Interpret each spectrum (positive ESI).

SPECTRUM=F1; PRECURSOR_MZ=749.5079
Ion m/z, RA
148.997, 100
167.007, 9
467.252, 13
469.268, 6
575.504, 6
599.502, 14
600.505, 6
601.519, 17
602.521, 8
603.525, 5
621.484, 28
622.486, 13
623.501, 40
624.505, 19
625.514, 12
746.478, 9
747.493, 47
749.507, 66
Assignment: Main product ions: 467.252 C23H41NaO6P+, 148.997 C2H7NaO4P+. Ion C41H75NaO8P+, likely [M+Na]+ of C41H75O8P; structure open. Class: Glycerophospholipids. tR 12.3 min.
Structure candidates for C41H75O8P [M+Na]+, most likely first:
CCCCCC=CCC=CCCCCCCCC(=O)OC(COC(=O)CCCCCCCC=CCCCCCCCC)COP(=O)(O)OCC, p=0.30
CCC=CCC=CCC=CCCCCCCCCCC(=O)OC(COC(=O)CCCCCCCCCCCCCCC)COP(=O)(O)OCC, p=0.08
CCCC=CCC=CCCCCCCCC(=O)OC(COC(=O)CCCCCCCCCC=CCCCCCCCC)COP(=O)(O)OCC, p=0.04
something else, p=0.58

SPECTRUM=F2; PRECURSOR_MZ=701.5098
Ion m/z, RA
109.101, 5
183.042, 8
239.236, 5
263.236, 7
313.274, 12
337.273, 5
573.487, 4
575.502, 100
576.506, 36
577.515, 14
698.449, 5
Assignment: Fragments: 575.502 C37H67O4+, 313.274 C19H37O3+. [M+H]+ of C39H73O8P; a weak lead is 1-palmitoyl-2-linoleoyl-glycero-3-phosphoethanol, CCCCCC=CCC=CCCCCCCCC(=O)OC(COC(=O)CCCCCCCCCCCCCCC)COP(=O)(O)OCC or something close to it. Class: Glycerophospholipids. tR 12.5 min.
Structure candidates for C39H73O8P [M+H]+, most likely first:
1-palmitoyl-2-linoleoyl-glycero-3-phosphoethanol, CCCCCC=CCC=CCCCCCCCC(=O)OC(COC(=O)CCCCCCCCCCCCCCC)COP(=O)(O)OCC, p=0.55
CCCCCC=CCC=CCCCCCCCC(=O)OCC(COP(=O)(O)OCC)OC(=O)CCCCCCCCCCCCCCC, p=0.13
CCCCCC=CCC=CCCCCCCCC(=O)OC(COC(=O)C(C)CCCCCCCCCCCCC)COP(=O)(O)OCC, p=0.03
something else, p=0.29

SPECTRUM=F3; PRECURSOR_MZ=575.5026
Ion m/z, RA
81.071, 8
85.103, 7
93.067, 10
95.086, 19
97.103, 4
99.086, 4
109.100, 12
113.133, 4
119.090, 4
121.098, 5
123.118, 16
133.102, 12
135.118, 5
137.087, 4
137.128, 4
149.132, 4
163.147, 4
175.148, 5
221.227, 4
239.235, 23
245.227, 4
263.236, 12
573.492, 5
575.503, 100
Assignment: Peaks explained: 123.118 C9H15+, 95.086 C7H11+. Composition C37H67O4+; not identified further. tR 13.1 min.

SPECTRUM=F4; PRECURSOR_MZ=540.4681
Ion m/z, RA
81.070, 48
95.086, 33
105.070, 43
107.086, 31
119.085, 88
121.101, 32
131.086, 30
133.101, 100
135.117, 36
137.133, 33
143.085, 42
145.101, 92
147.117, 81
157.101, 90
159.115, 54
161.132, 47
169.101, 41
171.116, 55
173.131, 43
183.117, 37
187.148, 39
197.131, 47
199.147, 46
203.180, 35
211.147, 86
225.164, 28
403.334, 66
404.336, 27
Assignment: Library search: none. No formula scored well. Small ions: 157.101 C12H13+, 147.117 C11H15+, 81.070 C6H9+. tR 12.9 min.

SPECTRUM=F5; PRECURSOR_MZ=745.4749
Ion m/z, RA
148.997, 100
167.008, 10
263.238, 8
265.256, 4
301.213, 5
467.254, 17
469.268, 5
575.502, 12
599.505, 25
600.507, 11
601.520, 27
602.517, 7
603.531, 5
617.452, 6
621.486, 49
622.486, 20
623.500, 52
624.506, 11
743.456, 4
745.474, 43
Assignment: Ion C41H71NaO8P+, likely [M+Na]+ of C41H71O8P; structure open. A better scan would help confirm this. tR 12.5 min.
Structure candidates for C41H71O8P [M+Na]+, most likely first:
CCC=CCC=CCC=CCCCCCCCC(=O)OC(COC(=O)CCCCCCCC=CCC=CCCCCC)COP(=O)(O)OCC, p=0.30
something else, p=0.70

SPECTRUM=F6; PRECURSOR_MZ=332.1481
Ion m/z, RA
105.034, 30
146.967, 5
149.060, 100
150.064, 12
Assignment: Peaks explained: 149.060 C9H9O2+, 105.034 C7H5O+. [M+NH4]+ of C18H18O5; probably Diethylene glycol dibenzoate, O=C(OCCOCCOC(=O)c1ccccc1)c1ccccc1 or a near isomer. Class: Benzene and substituted derivatives. tR 13.8 min.
Structure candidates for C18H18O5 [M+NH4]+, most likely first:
Diethylene glycol dibenzoate, O=C(OCCOCCOC(=O)c1ccccc1)c1ccccc1, p=0.49
something else, p=0.51

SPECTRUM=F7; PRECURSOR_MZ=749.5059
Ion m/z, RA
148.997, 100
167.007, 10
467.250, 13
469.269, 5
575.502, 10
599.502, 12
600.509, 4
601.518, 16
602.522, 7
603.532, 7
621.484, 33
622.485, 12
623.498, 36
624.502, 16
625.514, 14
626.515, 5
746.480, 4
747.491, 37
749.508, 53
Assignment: Fragment formulas: 167.007 C2H9NaO5P+, 148.997 C2H7NaO4P+. Ion C41H75NaO8P+, likely [M+Na]+ of C41H75O8P; structure open. Class: Glycerophospholipids. tR 12.9 min.
Structure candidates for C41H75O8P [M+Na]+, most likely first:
CCCCCC=CCC=CCCCCCCCC(=O)OC(COC(=O)CCCCCCCC=CCCCCCCCC)COP(=O)(O)OCC, p=0.30
CCC=CCC=CCC=CCCCCCCCCCC(=O)OC(COC(=O)CCCCCCCCCCCCCCC)COP(=O)(O)OCC, p=0.08
CCCC=CCC=CCCCCCCCC(=O)OC(COC(=O)CCCCCCCCCC=CCCCCCCCC)COP(=O)(O)OCC, p=0.04
something else, p=0.58

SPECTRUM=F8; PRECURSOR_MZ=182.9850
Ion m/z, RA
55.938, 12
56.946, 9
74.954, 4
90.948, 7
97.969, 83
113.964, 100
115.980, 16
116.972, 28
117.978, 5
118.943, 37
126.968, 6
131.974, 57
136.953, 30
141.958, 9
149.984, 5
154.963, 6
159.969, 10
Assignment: Reads as inorganic or metal-containing ion. tR 13.5 min.

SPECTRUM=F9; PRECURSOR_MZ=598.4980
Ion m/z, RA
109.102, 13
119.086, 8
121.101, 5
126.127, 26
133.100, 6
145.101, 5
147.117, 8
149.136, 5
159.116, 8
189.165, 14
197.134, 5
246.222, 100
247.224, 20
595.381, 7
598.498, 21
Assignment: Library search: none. No formula scored well. Small ions: 126.127 C8H16N+, 119.086 C9H11+, 109.102 C8H13+. tR 12.9 min.

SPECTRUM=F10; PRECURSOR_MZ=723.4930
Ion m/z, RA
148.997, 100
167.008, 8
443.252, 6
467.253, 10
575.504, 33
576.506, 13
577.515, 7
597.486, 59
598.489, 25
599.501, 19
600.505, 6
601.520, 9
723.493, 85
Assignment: Fragments: 601.520 C37H70NaO4+, 599.501 C37H68NaO4+, 467.253 C23H41NaO6P+, 148.997 C2H7NaO4P+. [M+Na]+ of C39H73O8P; a weak lead is CCCCCC=CCC=CCCCCCCCC(=O)OCC(COP(=O)(O)OCC)OC(=O)CCCCCCCCCCCCCCC or something close to it. Class: Glycerophospholipids. tR 12.5 min.
Structure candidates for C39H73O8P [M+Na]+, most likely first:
1-palmitoyl-2-linoleoyl-glycero-3-phosphoethanol, CCCCCC=CCC=CCCCCCCCC(=O)OC(COC(=O)CCCCCCCCCCCCCCC)COP(=O)(O)OCC, p=0.30
CCCCCC=CCC=CCCCCCCCC(=O)OCC(COP(=O)(O)OCC)OC(=O)CCCCCCCCCCCCCCC, p=0.20
CCCCCC=CCC=CCCCCCCCC(=O)OC(COC(=O)C(C)CCCCCCCCCCCCC)COP(=O)(O)OCC, p=0.04
something else, p=0.46

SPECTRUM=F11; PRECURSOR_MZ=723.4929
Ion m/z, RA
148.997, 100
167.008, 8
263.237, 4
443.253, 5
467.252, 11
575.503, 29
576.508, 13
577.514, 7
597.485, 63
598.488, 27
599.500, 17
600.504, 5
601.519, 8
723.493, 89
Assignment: Assigned ions: 599.500 C37H68NaO4+, 148.997 C2H7NaO4P+. [M+Na]+ of C39H73O8P; a weak lead is CCCCCC=CCC=CCCCCCCCC(=O)OCC(COP(=O)(O)OCC)OC(=O)CCCCCCCCCCCCCCC or something close to it. Class: Glycerophospholipids. tR 13.0 min.
Structure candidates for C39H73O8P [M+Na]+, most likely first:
1-palmitoyl-2-linoleoyl-glycero-3-phosphoethanol, CCCCCC=CCC=CCCCCCCCC(=O)OC(COC(=O)CCCCCCCCCCCCCCC)COP(=O)(O)OCC, p=0.30
CCCCCC=CCC=CCCCCCCCC(=O)OCC(COP(=O)(O)OCC)OC(=O)CCCCCCCCCCCCCCC, p=0.20
CCCCCC=CCC=CCCCCCCCC(=O)OC(COC(=O)C(C)CCCCCCCCCCCCC)COP(=O)(O)OCC, p=0.04
something else, p=0.46

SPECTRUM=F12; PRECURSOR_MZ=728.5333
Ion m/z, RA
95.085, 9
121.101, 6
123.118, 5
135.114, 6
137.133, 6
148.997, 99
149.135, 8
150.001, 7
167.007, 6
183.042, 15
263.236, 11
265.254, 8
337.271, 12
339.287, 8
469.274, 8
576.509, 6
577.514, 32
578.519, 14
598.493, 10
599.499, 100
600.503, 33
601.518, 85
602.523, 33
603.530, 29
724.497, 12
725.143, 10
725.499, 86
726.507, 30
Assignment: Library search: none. No formula scored well. Small ions: 137.133 C10H17+, 95.085 C7H11+. tR 12.6 min.

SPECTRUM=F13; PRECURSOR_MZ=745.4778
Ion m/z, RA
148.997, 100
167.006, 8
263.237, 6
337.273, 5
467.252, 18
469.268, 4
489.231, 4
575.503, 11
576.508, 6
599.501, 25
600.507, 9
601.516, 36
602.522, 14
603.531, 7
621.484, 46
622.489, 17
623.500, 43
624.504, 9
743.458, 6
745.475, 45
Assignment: Ion C41H71NaO8P+, likely [M+Na]+ of C41H71O8P; structure open. Another ion of the same compound would help confirm this. tR 13.1 min.

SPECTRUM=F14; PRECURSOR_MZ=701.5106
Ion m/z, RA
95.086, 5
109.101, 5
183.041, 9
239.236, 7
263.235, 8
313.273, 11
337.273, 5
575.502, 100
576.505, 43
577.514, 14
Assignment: Fragments: 575.502 C37H67O4+, 337.273 C21H37O3+, 313.273 C19H37O3+, 239.236 C16H31O+, 183.041 C5H12O5P+, 95.086 C7H11+. [M+H]+ of C39H73O8P; a weak lead is 1-palmitoyl-2-linoleoyl-glycero-3-phosphoethanol, CCCCCC=CCC=CCCCCCCCC(=O)OC(COC(=O)CCCCCCCCCCCCCCC)COP(=O)(O)OCC or something close to it. Class: Glycerophospholipids. tR 13.1 min.
Structure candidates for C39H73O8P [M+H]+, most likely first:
1-palmitoyl-2-linoleoyl-glycero-3-phosphoethanol, CCCCCC=CCC=CCCCCCCCC(=O)OC(COC(=O)CCCCCCCCCCCCCCC)COP(=O)(O)OCC, p=0.56
CCCCCC=CCC=CCCCCCCCC(=O)OCC(COP(=O)(O)OCC)OC(=O)CCCCCCCCCCCCCCC, p=0.13
CCCCCC=CCC=CCCCCCCCC(=O)OC(COC(=O)C(C)CCCCCCCCCCCCC)COP(=O)(O)OCC, p=0.03
something else, p=0.28

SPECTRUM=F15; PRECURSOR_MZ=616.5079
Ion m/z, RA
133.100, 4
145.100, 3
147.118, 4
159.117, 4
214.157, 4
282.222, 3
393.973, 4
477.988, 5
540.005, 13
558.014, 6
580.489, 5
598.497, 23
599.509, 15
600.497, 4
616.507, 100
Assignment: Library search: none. No formula scored well. Losses from the precursor: H2O to 598.497, 2 H2O to 580.489. Small ions: 159.117 C12H15+, 147.118 C11H15+. tR 13.0 min.

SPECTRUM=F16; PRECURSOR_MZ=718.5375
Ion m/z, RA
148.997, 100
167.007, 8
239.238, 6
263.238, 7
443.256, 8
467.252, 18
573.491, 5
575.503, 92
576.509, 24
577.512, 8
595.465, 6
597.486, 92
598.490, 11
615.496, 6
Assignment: Composition C39H77NO8P+; not identified further. Class: Glycerophospholipids. tR 12.6 min.

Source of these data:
Source given for the study: food metagenome
Mass spectrometer: maXis
Preparation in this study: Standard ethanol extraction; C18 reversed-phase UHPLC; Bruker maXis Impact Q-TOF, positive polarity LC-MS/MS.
Sample: method: C18 RP-UHPLC, positive mode LC-MS/MS, Bruker maXis Impact; extract: ethanol; material: small red bell pepper with peel
Title: GFOP - Food - Plate2 fruit vegetable
